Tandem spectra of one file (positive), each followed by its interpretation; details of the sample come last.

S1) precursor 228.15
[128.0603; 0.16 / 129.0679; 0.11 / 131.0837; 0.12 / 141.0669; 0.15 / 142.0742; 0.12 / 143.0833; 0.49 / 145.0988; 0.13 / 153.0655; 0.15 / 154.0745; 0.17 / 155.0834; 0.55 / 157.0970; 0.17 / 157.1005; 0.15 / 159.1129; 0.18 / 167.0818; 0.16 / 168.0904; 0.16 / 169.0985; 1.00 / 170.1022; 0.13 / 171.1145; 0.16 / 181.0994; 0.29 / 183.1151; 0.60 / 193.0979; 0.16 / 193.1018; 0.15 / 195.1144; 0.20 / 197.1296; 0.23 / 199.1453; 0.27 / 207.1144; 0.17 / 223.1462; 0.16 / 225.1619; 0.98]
No confident formula. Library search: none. It comes off at 31.5 min.

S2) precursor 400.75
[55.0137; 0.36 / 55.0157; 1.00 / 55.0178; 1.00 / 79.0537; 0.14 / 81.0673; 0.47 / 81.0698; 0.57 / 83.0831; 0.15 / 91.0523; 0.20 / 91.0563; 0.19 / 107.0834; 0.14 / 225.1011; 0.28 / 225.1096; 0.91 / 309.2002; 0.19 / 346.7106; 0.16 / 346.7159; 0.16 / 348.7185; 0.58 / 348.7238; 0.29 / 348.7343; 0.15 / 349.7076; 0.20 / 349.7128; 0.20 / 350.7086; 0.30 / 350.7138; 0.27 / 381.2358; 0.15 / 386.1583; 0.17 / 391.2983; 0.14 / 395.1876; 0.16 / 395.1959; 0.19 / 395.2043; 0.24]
Reads as inorganic or metal-containing ion. This scan alone may not settle the call. Confidence 0.78. It comes off at 31.4 min.

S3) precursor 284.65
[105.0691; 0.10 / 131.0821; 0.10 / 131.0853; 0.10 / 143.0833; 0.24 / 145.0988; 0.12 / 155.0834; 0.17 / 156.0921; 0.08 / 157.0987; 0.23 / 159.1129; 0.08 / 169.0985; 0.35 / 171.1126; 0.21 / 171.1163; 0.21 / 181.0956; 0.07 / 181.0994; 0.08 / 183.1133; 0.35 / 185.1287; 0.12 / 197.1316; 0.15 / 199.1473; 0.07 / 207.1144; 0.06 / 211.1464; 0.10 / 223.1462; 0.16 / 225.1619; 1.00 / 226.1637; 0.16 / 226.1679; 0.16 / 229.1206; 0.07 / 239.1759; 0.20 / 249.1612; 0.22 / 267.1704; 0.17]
Reads as inorganic or metal-containing ion. This scan alone may not settle the call. Confidence 0.78. It comes off at 31.5 min.

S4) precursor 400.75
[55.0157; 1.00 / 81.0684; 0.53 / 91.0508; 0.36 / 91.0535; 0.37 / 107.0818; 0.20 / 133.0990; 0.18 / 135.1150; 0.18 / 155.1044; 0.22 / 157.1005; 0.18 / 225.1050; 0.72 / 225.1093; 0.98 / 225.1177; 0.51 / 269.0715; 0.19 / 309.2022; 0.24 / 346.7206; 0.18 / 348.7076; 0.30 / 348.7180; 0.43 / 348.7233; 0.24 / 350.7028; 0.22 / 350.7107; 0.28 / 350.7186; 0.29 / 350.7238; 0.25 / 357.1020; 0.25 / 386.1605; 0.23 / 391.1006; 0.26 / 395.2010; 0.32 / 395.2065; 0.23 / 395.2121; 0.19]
Reads as inorganic or metal-containing ion. This scan alone may not settle the call. Confidence 0.78. It comes off at 31.5 min.

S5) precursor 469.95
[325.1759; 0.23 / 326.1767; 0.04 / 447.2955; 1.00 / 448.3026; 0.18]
Reads as inorganic or metal-containing ion. This scan alone may not settle the call. Confidence 0.78. It comes off at 31.4 min.

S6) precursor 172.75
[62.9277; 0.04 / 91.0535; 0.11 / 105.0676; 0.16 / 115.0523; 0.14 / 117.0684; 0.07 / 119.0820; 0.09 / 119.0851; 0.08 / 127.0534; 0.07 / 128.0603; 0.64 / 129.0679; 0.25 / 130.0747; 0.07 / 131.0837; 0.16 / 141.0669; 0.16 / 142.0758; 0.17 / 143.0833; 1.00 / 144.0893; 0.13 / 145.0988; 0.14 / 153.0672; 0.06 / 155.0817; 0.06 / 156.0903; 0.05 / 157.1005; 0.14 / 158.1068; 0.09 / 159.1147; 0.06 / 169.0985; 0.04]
No confident formula. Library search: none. It comes off at 31.5 min.

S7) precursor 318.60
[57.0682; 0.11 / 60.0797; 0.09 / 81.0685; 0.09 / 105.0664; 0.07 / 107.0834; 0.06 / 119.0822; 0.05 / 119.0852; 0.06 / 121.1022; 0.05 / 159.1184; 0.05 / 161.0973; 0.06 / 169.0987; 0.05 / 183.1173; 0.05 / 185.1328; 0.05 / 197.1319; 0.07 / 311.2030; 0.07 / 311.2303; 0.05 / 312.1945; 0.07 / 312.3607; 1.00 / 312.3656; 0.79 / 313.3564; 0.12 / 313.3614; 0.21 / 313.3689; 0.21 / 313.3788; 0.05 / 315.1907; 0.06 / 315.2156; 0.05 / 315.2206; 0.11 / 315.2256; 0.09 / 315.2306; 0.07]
By mass alone: 105.0664 C3H9N2O2+. No confident formula. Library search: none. It comes off at 31.4 min.

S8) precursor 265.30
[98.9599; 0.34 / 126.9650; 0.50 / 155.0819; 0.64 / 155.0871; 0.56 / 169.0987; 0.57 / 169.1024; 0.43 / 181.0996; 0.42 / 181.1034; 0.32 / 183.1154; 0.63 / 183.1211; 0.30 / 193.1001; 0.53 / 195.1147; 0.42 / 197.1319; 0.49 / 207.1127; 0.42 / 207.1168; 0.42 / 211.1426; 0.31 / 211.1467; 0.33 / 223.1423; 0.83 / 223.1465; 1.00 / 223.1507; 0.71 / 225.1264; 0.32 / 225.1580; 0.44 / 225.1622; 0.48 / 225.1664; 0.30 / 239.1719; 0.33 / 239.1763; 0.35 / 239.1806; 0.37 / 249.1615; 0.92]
No confident formula. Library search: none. It comes off at 31.4 min.

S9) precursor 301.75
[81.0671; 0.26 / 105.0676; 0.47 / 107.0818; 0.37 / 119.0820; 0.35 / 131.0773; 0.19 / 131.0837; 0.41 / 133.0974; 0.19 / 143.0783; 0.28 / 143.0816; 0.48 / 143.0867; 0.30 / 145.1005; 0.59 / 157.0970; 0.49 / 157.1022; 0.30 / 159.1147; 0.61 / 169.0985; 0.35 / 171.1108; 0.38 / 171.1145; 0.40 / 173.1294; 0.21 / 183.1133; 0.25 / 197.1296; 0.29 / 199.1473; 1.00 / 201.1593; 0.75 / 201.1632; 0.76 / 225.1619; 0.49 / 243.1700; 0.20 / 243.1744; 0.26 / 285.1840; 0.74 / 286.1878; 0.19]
No confident formula. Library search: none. It comes off at 31.5 min.

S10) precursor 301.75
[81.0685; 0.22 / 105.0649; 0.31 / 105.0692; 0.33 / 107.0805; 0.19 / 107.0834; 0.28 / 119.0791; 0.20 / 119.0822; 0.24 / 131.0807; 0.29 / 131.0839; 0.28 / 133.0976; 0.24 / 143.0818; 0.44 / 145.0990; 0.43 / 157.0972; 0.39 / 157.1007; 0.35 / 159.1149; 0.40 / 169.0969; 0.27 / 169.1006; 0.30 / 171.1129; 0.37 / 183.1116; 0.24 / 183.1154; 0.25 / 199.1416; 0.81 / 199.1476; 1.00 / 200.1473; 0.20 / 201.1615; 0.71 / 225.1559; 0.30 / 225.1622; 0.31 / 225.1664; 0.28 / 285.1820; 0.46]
No confident formula. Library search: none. It comes off at 31.4 min.

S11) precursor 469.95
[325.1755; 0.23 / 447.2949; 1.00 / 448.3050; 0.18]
Reads as inorganic or metal-containing ion. This scan alone may not settle the call. Confidence 0.78. It comes off at 31.5 min.

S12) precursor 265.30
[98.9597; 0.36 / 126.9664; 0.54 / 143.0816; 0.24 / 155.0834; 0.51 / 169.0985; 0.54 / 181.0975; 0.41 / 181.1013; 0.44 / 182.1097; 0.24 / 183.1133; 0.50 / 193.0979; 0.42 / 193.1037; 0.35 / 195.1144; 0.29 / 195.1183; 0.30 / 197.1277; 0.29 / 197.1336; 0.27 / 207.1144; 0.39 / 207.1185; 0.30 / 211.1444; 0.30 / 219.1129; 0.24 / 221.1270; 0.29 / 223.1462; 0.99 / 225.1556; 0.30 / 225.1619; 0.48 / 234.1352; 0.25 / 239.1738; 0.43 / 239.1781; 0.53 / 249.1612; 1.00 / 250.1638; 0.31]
No confident formula. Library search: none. It comes off at 31.5 min.

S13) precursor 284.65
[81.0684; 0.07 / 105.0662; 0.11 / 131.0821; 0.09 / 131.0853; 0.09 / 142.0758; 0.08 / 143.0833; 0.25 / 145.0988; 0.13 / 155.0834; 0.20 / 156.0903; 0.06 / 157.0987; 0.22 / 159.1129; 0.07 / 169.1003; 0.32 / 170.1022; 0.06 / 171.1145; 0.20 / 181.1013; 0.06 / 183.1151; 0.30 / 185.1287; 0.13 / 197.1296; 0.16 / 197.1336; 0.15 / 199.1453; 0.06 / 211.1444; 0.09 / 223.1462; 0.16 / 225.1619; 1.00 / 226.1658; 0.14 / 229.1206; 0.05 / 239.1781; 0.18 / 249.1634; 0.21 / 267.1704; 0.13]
Reads as inorganic or metal-containing ion. This scan alone may not settle the call. Confidence 0.78. It comes off at 31.5 min.

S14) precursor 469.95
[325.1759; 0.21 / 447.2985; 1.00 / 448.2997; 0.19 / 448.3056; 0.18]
Reads as inorganic or metal-containing ion. This scan alone may not settle the call. Confidence 0.78. It comes off at 31.4 min.

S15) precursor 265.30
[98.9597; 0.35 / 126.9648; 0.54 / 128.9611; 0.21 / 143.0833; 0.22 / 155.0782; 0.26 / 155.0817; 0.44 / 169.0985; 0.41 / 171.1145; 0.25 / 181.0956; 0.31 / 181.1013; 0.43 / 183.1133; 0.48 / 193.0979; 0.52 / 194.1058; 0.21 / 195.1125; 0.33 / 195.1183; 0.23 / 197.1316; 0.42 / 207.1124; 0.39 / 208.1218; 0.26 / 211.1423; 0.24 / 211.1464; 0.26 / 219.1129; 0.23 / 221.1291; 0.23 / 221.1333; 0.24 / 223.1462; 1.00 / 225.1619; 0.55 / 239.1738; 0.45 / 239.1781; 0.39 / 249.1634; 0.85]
No confident formula. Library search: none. It comes off at 31.5 min.

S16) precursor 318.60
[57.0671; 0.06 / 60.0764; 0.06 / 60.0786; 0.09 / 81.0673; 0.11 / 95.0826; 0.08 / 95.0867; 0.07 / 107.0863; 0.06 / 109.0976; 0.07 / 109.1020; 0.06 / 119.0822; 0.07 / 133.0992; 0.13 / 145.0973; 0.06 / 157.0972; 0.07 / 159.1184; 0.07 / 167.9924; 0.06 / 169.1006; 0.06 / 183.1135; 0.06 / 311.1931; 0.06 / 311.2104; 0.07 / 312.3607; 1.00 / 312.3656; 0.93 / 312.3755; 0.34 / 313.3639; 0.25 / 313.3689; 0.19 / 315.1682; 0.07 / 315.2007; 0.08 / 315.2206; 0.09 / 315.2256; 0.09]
No confident formula. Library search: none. It comes off at 31.4 min.

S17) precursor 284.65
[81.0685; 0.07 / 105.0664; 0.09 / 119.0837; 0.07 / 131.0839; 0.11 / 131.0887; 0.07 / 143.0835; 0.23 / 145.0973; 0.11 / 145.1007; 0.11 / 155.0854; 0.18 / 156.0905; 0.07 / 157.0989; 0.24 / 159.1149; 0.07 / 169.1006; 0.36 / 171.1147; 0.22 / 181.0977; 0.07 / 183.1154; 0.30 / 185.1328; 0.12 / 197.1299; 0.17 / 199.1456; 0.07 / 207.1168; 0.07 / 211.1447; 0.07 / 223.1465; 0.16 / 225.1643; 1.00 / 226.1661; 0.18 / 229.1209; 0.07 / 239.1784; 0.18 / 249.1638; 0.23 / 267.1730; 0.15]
Reads as inorganic or metal-containing ion. This scan alone may not settle the call. Confidence 0.78. It comes off at 31.4 min.

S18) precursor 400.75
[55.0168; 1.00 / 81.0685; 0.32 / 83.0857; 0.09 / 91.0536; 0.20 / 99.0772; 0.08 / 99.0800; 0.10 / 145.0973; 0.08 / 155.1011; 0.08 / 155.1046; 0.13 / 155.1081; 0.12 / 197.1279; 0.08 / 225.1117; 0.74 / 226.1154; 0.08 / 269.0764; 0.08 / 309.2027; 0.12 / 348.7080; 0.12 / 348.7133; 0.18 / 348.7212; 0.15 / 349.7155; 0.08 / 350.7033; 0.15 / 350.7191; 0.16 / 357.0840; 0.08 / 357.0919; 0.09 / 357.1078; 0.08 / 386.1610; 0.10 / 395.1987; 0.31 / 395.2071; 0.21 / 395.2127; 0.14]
Reads as inorganic or metal-containing ion. This scan alone may not settle the call. Confidence 0.78. It comes off at 31.4 min.

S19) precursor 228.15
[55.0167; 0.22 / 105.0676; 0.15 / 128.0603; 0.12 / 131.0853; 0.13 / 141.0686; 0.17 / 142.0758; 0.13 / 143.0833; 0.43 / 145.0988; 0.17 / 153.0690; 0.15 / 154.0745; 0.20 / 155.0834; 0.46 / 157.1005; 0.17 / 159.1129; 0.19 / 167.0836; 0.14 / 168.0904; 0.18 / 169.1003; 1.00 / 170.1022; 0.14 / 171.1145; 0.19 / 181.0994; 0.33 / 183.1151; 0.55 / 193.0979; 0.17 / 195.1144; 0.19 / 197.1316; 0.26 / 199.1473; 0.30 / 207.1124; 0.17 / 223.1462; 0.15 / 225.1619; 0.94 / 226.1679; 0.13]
No confident formula. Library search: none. It comes off at 31.5 min.

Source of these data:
Species named by the depositors: Water
Method: in-house method, reversed-phase LC-HRMS
Material: river water passive sampler extract
